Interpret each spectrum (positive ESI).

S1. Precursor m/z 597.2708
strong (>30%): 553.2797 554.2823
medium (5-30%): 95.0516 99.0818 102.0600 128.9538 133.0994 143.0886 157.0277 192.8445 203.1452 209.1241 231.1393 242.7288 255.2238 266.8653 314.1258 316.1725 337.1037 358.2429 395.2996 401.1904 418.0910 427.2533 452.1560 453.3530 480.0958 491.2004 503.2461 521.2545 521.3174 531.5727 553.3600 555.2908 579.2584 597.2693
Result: Ion formula probably C34H37N4O6+. RT = 440 s

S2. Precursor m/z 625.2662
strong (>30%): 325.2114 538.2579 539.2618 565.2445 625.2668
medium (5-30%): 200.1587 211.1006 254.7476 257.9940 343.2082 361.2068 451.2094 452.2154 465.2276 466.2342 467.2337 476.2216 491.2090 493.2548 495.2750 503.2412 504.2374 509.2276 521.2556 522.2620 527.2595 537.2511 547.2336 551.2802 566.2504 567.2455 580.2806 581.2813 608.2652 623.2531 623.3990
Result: Ion formula probably C35H37N4O7+. Estimated probability 0.50. RT = 469 s.
Peak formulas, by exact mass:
343.2082: C25H27O+
467.2337: C30H31N2O3+
495.2750: C31H35N4O2+
504.2374: C30H34NO6+
509.2276: C28H33N2O7+
537.2511: C32H33N4O4+ (C3H4O3 lost)
547.2336: C33H31N4O4+ (C2H6O3 lost)
565.2445: C33H33N4O5+ (C2H4O2 lost)
567.2455: C34H35N2O6+ (CH2N2O lost)
625.2668: C35H37N4O7+ (precursor)

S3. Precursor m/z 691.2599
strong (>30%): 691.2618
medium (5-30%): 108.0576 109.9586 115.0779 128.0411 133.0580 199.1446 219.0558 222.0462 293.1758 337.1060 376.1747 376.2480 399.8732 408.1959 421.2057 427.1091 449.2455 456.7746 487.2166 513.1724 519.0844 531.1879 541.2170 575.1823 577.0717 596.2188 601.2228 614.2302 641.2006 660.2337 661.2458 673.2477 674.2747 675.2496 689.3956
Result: Losses from the precursor: H2O to 673.2477, CH2O to 661.2458. No formula scored well. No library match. RT = 304 s

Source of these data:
Organism: Porites
Mass spectrometer: maXis
Study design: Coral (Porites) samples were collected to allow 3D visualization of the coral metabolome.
This injection: material: coral tissue
Study: 3D Coral Metabolomics
